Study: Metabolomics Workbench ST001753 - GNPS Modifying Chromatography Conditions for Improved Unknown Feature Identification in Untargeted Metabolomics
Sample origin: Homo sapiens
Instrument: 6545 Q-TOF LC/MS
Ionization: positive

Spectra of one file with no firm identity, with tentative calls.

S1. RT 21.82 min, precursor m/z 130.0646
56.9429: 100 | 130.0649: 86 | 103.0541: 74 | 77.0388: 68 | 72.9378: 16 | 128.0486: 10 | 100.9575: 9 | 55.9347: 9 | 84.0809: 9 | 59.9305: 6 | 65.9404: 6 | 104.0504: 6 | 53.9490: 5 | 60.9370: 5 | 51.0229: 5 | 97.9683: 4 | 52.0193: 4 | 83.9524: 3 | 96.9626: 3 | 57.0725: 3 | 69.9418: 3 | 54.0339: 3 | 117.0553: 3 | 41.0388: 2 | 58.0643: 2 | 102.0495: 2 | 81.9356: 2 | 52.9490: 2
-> Ion formula C9H8N+; adduct and structure open. Estimated probability 1.00.
Annotated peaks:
  130.0649 precursor
  104.0504 C7H6N+ loss of C2H2
  103.0541 C8H7+ loss of HCN
  77.0388 C6H5+ loss of C3H3N
  51.0229 C4H3+ loss of C5H5N

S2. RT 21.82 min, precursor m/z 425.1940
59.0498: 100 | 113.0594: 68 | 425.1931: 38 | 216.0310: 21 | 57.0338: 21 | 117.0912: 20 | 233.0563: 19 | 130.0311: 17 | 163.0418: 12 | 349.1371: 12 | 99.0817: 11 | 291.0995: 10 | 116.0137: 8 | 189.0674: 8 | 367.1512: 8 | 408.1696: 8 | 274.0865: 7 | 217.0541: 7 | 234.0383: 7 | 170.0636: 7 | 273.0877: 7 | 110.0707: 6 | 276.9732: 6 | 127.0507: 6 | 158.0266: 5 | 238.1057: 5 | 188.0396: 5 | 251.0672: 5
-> By mass alone: 59.0498 C3H7O+, 57.0338 C3H5O+. Candidate ion formulas, none certain: C17H33N2O8S+ (score 0.16, explains 91%). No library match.

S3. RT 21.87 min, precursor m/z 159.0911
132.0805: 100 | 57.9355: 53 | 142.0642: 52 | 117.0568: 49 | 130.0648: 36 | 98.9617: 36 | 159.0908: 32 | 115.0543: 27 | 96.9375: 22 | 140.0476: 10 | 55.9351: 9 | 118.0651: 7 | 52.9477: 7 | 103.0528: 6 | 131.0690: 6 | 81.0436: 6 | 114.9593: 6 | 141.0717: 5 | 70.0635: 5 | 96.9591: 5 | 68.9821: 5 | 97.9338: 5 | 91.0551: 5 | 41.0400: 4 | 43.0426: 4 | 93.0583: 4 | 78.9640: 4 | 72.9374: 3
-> Precursor loses NH3 to 142.0642, HCN to 132.0805. By mass alone: 132.0805 C9H10N+, 130.0648 C9H8N+, 118.0651 C8H8N+, 115.0543 C9H7+. Often a marker: 130.0648 (indole methylene); isomers are possible. No formula scored well. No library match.

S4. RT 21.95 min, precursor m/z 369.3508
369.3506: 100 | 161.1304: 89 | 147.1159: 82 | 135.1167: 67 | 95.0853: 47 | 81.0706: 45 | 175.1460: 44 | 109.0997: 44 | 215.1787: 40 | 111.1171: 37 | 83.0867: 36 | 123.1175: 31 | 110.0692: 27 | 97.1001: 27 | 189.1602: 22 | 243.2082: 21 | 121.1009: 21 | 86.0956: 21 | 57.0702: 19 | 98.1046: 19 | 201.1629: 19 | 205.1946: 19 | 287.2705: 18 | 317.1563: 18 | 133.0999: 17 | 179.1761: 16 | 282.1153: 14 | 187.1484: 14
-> By mass alone: 135.1167 C10H15+, 123.1175 C9H15+, 121.1009 C9H13+, 111.1171 C8H15+, 97.1001 C7H13+, 95.0853 C7H11+, 86.0956 C5H12N+, 81.0706 C6H9+, 57.0702 C4H9+. Often a marker: 86.0956 (leucine or isoleucine immonium); isomers are possible. No formula scored well. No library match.

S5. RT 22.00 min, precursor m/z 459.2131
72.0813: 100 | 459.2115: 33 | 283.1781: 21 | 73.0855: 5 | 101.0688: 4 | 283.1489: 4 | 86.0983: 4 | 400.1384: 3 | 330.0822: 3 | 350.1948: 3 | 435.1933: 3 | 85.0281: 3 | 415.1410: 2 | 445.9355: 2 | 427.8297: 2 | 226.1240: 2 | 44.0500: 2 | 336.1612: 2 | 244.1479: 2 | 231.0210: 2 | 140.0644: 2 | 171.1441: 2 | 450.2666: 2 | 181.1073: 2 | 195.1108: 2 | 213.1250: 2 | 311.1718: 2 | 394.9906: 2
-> [M+H]+ of C24H30N2O7; probably 2-Hydroxy-desipramine glucuronide, CNCCCN1c2ccccc2CCc2cc(OC3OC(C(=O)O)C(O)C(O)C3O)ccc21 or a near isomer. Estimated probability 0.70.
Candidates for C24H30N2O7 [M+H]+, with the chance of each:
  2-Hydroxy-desipramine glucuronide, CNCCCN1c2ccccc2CCc2cc(OC3OC(C(=O)O)C(O)C(O)C3O)ccc21 0.70
  something else 0.30
Annotated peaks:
  459.2115 precursor
  283.1781 C18H23N2O+ loss of C6H8O6
  72.0813 C4H10N+

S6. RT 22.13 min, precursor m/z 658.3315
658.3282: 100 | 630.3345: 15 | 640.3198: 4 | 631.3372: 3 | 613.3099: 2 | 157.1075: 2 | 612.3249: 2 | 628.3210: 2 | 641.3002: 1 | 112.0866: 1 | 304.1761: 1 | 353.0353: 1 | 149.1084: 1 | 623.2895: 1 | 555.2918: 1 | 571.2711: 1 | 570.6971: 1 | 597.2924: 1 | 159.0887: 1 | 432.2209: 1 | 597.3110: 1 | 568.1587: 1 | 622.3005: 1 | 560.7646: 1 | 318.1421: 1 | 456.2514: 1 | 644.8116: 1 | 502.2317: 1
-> Precursor loses H2O to 640.3198, CO to 630.3345, CH3NO to 613.3099, CH2O2 to 612.3249. No formula scored well. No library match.

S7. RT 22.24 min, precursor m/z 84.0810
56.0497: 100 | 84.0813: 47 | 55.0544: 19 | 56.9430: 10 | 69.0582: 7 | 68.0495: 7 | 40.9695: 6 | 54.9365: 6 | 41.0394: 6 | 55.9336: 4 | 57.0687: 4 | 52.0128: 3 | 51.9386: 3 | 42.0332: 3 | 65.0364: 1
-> Ion C5H10N+, likely [M+H]+ of C5H9N; structure open. Estimated probability 0.86.
Candidates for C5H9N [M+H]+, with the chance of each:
  Pentanenitrile, CCCCC#N 0.22
  1,2,3,6-Tetrahydropyridine, C1=CCNCC1 0.08
  Tetrahydropyridine, C1=CNCCC1 0.03
  something else 0.67
Annotated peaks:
  84.0813 precursor
  68.0495 C4H6N+ loss of CH4
  56.0497 C3H6N+ loss of C2H4
  55.0544 C4H7+ loss of CH3N
  41.0394 C3H5+ loss of C2H5N

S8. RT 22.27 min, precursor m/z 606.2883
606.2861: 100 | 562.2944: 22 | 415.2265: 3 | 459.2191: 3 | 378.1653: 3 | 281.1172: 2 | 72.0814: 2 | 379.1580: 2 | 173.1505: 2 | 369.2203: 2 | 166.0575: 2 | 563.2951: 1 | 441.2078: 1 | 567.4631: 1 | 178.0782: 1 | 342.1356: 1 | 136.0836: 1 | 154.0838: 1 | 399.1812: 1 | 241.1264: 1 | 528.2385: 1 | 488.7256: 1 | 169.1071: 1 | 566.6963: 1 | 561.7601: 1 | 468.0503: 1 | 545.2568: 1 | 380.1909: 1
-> Precursor loses CO2 to 562.2944. By mass alone: 72.0814 C4H10N+. No formula scored well. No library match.

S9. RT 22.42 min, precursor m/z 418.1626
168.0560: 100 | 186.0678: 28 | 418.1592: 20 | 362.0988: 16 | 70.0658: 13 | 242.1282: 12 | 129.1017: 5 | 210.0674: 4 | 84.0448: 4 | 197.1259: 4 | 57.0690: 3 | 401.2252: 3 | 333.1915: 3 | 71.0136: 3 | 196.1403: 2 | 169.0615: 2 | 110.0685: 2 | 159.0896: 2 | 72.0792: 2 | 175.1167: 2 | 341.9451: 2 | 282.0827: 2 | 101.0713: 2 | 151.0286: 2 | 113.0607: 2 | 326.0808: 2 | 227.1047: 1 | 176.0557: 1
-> [M+H]+ of C19H28ClNO7; probably CC(NC(C)(C)C)C(OC1OC(C(=O)O)C(O)C(O)C1O)c1cccc(Cl)c1 or a near isomer. Likely class: Organooxygen compounds. Estimated probability 0.71.
Candidates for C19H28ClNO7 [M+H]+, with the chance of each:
  CC(NC(C)(C)C)C(OC1OC(C(=O)O)C(O)C(O)C1O)c1cccc(Cl)c1 0.71
  CC(C(O)c1cccc(Cl)c1)N(C1OC(C(=O)O)C(O)C(O)C1O)C(C)(C)C 0.09
  something else 0.20
Annotated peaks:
  418.1592 precursor
  362.0988 C15H21ClNO7+ loss of C4H8
  242.1282 C13H21ClNO+ loss of C6H8O6
  186.0678 C9H13ClNO+
  168.0560 C9H11ClN+
  70.0658 C4H8N+

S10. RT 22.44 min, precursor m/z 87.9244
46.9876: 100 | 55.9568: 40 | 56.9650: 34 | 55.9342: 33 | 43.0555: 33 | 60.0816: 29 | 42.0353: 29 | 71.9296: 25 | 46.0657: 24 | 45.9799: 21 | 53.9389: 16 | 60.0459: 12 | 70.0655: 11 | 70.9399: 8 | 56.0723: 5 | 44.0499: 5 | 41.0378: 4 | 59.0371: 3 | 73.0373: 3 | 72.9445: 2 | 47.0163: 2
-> No formula scored well. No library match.

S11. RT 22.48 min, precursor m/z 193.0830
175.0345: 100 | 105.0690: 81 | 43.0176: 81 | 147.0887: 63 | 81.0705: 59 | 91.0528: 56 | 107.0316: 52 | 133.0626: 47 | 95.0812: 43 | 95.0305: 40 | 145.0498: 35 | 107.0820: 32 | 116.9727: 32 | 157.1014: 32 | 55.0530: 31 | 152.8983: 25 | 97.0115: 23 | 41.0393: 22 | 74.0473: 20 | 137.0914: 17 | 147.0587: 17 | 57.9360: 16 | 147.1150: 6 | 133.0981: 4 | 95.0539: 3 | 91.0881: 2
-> Best ion formula, uncertain: C9H14NaO3+. Much of the strong signal is not assigned to this ion.

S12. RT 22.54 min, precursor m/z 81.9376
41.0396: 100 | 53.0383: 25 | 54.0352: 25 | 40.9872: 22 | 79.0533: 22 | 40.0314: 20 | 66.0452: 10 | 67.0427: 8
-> No formula scored well. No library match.

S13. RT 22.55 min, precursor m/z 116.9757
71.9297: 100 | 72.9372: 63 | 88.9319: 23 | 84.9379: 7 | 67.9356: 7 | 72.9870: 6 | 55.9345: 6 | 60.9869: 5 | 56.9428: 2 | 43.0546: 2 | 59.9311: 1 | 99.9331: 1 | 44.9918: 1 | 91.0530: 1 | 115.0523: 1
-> Likely inorganic or metal-containing ion. Estimated probability 0.80.

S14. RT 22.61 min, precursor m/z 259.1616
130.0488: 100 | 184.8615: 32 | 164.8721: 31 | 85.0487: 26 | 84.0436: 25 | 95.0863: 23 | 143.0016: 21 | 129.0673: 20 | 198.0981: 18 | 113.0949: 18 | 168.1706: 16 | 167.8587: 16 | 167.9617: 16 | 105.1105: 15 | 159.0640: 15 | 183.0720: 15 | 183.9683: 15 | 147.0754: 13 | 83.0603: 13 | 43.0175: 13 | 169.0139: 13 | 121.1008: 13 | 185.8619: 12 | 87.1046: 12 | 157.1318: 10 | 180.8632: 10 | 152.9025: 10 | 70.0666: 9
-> By mass alone: 43.0175 C2H3O+. No formula scored well. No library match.

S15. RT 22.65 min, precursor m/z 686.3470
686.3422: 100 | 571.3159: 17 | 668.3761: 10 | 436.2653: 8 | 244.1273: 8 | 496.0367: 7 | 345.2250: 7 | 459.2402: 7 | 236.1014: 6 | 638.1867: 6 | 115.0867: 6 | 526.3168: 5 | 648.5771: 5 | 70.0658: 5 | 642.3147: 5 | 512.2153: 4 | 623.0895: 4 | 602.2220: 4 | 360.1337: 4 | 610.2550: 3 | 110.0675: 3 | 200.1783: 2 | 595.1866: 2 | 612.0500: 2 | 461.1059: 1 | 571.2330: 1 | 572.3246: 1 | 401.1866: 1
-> By mass alone: 115.0867 C5H11N2O+, 70.0658 C4H8N+. Often a marker: 70.0658 (proline immonium); isomers are possible. No formula scored well. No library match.

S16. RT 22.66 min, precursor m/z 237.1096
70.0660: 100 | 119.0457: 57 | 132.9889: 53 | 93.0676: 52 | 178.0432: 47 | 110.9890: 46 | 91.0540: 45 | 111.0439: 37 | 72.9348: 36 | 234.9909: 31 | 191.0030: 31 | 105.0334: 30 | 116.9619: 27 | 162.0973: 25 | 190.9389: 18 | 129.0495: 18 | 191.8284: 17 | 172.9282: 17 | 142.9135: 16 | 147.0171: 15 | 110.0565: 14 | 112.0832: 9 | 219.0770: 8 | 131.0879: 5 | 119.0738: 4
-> By mass alone: 70.0660 C4H8N+. Often a marker: 70.0660 (proline immonium); isomers are possible. No formula scored well. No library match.

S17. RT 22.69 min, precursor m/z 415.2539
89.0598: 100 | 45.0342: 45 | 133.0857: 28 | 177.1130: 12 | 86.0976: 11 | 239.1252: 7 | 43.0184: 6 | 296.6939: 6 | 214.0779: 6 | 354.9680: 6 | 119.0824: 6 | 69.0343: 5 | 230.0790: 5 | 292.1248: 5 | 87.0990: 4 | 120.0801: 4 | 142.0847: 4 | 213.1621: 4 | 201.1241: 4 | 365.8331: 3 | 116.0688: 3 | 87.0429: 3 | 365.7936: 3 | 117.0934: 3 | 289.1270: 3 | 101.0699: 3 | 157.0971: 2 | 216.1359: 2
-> By mass alone: 89.0598 C4H9O2+, 69.0343 C4H5O+, 45.0342 C2H5O+, 43.0184 C2H3O+. Often a marker: 89.0598 (polyethylene glycol unit); isomers are possible. No formula scored well. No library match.

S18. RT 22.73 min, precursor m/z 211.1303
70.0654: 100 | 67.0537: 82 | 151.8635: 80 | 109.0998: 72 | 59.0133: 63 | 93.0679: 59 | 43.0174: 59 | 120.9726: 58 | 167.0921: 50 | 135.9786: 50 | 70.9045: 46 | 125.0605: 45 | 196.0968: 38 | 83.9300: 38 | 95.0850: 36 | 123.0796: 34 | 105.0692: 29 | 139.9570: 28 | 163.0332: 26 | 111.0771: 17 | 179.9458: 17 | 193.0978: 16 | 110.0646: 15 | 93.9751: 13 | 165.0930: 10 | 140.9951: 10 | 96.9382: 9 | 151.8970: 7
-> By mass alone: 59.0133 C2H3O2+, 43.0174 C2H3O+. No formula scored well. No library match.

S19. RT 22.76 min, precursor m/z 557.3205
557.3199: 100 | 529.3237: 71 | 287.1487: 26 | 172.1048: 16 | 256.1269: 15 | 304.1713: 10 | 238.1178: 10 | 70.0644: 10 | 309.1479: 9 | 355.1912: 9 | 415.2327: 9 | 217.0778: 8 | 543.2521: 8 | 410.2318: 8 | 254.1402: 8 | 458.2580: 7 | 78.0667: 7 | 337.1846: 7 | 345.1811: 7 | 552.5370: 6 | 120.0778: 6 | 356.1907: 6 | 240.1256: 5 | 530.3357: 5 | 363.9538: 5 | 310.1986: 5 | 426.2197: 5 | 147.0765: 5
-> Precursor loses CO to 529.3237. By mass alone: 70.0644 C4H8N+. No formula scored well. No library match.
